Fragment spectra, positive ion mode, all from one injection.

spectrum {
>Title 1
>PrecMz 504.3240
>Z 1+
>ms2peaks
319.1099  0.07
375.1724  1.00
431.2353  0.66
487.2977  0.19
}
Ion formula probably C29H47NO4P+. Estimated probability 0.59. Observed at 364 s.
Structure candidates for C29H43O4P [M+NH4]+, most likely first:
CC(C)(C)c1cc2c(c(C(C)(C)C)c1)OP(=O)(O)Oc1c(cc(C(C)(C)C)cc1C(C)(C)C)C2 (47%)
none of these (53%)
Peak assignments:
487.2977 C29H44O4P+
431.2353 C25H36O4P+
375.1724 C21H28O4P+
319.1099 C17H20O4P+

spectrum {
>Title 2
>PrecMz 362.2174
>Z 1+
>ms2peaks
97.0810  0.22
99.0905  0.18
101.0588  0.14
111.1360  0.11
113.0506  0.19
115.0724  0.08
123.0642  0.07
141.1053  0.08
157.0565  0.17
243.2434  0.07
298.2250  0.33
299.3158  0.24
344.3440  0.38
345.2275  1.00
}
Ion formula C17H32NO7+; adduct and structure open. This scan alone may not settle the call. Observed at 383 s.

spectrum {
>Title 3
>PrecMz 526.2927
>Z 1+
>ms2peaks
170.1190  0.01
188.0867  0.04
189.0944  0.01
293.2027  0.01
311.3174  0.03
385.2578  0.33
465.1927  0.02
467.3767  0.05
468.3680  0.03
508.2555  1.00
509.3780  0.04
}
Ion formula C27H45NO7P+; adduct and structure open. This scan alone may not settle the call. Observed at 404 s.

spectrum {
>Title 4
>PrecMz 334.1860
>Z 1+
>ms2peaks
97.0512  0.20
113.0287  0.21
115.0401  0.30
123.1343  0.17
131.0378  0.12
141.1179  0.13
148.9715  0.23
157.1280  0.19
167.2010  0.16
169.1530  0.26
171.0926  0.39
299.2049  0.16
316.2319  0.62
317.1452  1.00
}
Ion formula C15H28NO7+; adduct and structure open. This scan alone may not settle the call. Observed at 344 s.

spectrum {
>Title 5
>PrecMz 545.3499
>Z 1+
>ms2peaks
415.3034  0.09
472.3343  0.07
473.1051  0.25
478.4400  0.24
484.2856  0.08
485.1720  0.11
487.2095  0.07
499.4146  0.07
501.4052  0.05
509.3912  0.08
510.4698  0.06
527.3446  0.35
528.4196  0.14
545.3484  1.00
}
Ion formula probably C31H50N2O4P+. This ion alone may not settle the call. Observed at 374 s.

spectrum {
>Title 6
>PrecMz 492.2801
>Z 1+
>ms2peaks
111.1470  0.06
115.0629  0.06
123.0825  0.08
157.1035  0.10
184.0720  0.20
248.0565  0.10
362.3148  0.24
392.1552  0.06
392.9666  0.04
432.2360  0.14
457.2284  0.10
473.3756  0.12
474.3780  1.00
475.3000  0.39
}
Ion formula C23H42NO10+; adduct and structure open. This scan alone may not settle the call. Observed at 342 s.

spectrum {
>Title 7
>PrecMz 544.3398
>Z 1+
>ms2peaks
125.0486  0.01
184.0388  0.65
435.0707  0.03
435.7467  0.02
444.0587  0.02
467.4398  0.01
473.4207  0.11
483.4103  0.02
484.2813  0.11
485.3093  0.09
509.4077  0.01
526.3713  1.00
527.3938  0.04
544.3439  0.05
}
Ion formula probably C28H51NO7P+. This scan alone may not settle the call. Much of the strong signal is not assigned to this ion. Observed at 400 s.

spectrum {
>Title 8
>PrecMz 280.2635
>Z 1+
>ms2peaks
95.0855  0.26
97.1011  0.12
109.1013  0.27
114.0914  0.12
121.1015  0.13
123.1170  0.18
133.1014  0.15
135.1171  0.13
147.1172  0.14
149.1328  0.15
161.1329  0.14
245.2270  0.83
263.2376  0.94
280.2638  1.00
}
Ion C18H34NO+, likely [M+H]+ of C18H33NO; structure open. Estimated probability 0.88. Observed at 359 s.
Peak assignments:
280.2638 C18H34NO+ (precursor)
263.2376 C18H31O+
245.2270 C18H29+
149.1328 C11H17+
147.1172 C11H15+
135.1171 C10H15+
133.1014 C10H13+
123.1170 C9H15+
121.1015 C9H13+
114.0914 C6H12NO+
109.1013 C8H13+
97.1011 C7H13+
95.0855 C7H11+

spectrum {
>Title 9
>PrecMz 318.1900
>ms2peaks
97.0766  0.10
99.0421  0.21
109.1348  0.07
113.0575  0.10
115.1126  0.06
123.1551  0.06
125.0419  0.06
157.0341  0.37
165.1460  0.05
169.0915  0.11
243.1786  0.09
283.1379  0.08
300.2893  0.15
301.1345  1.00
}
Ion formula probably C15H28NO6+. This scan alone may not settle the call. Much of the strong signal is not assigned to this ion. Observed at 385 s.

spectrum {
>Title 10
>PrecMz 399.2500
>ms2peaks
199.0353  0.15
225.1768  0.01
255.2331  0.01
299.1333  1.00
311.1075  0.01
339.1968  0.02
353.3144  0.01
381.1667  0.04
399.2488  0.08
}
Ion formula C18H40O7P+; adduct and structure open. This scan alone may not settle the call. Much of the strong signal is not assigned to this ion. Observed at 387 s.

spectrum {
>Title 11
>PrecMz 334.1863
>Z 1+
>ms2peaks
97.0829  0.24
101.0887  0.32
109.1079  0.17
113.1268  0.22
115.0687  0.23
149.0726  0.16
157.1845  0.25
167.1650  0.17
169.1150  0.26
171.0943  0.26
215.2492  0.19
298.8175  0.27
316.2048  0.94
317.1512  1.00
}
Ion formula probably C15H28NO7+. This scan alone may not settle the call. Observed at 393 s.

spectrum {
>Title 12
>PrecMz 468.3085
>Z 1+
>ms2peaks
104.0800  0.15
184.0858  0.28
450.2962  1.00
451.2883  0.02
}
Ion formula C22H47NO7P+; adduct and structure open. Class: Glycerophospholipids. This scan alone may not settle the call. Estimated probability 0.90. Observed at 377 s.
Peak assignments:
450.2962 C22H45NO6P+

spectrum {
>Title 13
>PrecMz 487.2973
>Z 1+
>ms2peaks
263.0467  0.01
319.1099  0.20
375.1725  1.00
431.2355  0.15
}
Tentatively CC(C)(C)c1cc2c(c(C(C)(C)C)c1)OP(=O)(O)Oc1c(cc(C(C)(C)C)cc1C(C)(C)C)C2 (C29H43O4P, [M+H]+). Class: Organic phosphoric acids and derivatives. Estimated probability 0.54. Observed at 364 s.
Structure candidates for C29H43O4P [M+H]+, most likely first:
CC(C)(C)c1cc2c(c(C(C)(C)C)c1)OP(=O)(O)Oc1c(cc(C(C)(C)C)cc1C(C)(C)C)C2 (54%)
CC(C)(C)c1ccc2c(C(C)(C)C)c1Cc1c(C(C)(C)C)ccc(c1C(C)(C)C)OP(=O)(O)O2 (4%)
COP1(=O)Oc2c(cc(C(C)(C)C)cc2C(C)(C)C)-c2cc(C(C)(C)C)cc(C(C)(C)C)c2O1 (4%)
CC(C)(C)c1cc2c(c(C(C)(C)C)c1)Cc1c(cc(C(C)(C)C)cc1C(C)(C)C)OP(=O)(O)O2 (4%)
none of these (34%)
Peak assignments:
431.2355 C25H36O4P+
375.1725 C21H28O4P+
319.1099 C17H20O4P+

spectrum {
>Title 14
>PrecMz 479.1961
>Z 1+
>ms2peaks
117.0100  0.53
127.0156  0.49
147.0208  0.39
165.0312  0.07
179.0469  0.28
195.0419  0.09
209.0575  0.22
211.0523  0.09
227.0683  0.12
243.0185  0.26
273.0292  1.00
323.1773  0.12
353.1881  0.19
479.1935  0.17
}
Ion C21H37O8P2+, likely [M+H]+ of C21H36O8P2; structure open. Estimated probability 0.81. Observed at 395 s.
Structure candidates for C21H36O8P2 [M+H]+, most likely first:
COP(=O)(OC)OCC1(CO)COP(Oc2ccc(C(C)(C)C)cc2C(C)(C)C)OC1 (in silico) (13%)
none of these (87%)
Peak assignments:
479.1935 C21H37O8P2+ (precursor)
353.1881 C19H30O4P+
323.1773 C18H28O3P+
273.0292 C7H15O7P2+
243.0185 C6H13O6P2+
211.0523 C10H12O3P+
209.0575 C7H14O5P+
195.0419 C6H12O5P+
179.0469 C6H12O4P+
165.0312 C5H10O4P+
147.0208 C5H8O3P+
127.0156 C2H8O4P+

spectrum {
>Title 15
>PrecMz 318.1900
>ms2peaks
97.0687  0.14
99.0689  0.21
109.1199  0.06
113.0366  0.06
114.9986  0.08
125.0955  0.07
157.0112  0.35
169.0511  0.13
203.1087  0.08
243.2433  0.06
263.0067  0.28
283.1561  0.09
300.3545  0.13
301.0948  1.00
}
Ion formula probably C15H28NO6+. This scan alone may not settle the call. Observed at 353 s.

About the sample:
Organism or sample type: Homo sapiens
Instrument: LTQ Velos ETD
Material: blood plasma
Method: LC-MS/MS lipidomics positive mode
Clinical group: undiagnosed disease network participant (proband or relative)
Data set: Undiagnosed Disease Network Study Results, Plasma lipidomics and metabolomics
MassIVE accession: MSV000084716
